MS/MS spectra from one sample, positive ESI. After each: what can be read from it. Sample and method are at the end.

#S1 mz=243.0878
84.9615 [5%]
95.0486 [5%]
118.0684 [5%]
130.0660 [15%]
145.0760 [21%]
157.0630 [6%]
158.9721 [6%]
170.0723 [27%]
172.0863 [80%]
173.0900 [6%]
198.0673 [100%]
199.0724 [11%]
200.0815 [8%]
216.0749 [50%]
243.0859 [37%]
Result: Neutral losses: CH3NO to 198.0673. Best ion formula, uncertain: C12H11N4O2+. The call may need more than this one scan. Confidence 0.55. Eluted at 3.5 min.
Possible structures for C12H10N4O2 [M+H]+ (probability): lumichrome, Cc1cc2nc3[nH]c(=O)[nH]c(=O)c3nc2cc1C (40%) | other (60%)

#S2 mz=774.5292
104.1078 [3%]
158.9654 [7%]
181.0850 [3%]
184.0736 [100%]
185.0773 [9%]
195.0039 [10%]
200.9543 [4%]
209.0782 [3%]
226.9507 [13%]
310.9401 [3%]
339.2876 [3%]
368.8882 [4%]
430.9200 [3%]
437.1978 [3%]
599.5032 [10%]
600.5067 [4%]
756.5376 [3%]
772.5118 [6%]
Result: Probably PS 35:2, C41H76NO10P, as [M+H]+. Confidence 0.76. Eluted at 9.0 min.

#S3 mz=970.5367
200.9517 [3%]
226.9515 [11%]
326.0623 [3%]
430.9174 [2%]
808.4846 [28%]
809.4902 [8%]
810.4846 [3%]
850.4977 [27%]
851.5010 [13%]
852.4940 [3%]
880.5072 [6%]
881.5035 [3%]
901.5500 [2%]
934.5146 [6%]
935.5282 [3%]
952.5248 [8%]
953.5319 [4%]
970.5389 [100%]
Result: Neutral losses: 2 H2O to 934.5146, C6H10O5 to 808.4846. Eluted at 9.7 min.

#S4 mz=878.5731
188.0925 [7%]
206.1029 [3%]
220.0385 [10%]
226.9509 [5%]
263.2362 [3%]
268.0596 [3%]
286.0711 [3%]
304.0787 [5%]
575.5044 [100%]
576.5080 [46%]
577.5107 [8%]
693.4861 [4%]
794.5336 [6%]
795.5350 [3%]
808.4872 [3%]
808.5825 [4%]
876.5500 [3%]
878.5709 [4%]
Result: Tentatively CCCCCC=CCC=CCCCCCCCC(=O)OC(COC(=O)CCCCCCCCCCCCCCC)COP(=O)(O)OCCNCC1(O)OCC(O)C(O)C1O or a related isomer (C45H84NO13P, [M+H]+). Class: Glycerophospholipids. Confidence 0.59. Eluted at 9.9 min.
Possible structures for C45H84NO13P [M+H]+ (probability): CCCCCC=CCC=CCCCCCCCC(=O)OC(COC(=O)CCCCCCCCCCCCCCC)COP(=O)(O)OCCNCC1(O)OCC(O)C(O)C1O (59%) | other (41%)

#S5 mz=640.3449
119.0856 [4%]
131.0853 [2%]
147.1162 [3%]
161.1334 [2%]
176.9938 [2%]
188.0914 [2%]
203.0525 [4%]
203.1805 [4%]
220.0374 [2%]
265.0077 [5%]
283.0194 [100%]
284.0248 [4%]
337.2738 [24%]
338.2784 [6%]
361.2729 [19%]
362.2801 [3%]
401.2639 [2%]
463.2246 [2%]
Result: Best ion formula, uncertain: C29H55NO12P+. A better scan would help confirm this. Eluted at 6.0 min.

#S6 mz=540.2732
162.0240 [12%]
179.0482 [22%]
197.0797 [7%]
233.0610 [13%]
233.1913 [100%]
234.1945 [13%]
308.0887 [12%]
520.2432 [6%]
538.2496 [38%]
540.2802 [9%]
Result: Best ion formula, uncertain: C26H42N3O7S+. Class: Carboxylic acids and derivatives. Confidence 0.78. Eluted at 4.8 min.

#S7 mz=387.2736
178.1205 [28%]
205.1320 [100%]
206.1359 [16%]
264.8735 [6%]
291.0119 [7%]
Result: Best ion formula, uncertain: C20H36N4NaO2+. Confidence 0.78. Eluted at 3.7 min.

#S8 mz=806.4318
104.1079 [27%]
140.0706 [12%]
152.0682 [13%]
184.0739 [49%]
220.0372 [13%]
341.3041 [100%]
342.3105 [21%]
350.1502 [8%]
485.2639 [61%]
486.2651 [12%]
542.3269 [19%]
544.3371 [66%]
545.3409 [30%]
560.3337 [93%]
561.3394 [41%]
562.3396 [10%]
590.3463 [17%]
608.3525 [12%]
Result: Fragments with one fitting formula: 104.1079 C5H14NO+. Possible markers: 104.1079 (choline). Eluted at 6.6 min.

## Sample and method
Species: Mus musculus
Instrument: maXis
Preparation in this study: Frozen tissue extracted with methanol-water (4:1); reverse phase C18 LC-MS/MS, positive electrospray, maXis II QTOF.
Treatment: gavage of labeled Phe-CA
Medium: normal chow
Latitude and longitude as deposited: 32.88 N, 117.23 W
Material: liver
Extract: methanol-water (4:1)
Method: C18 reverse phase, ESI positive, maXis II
Sex: female
Data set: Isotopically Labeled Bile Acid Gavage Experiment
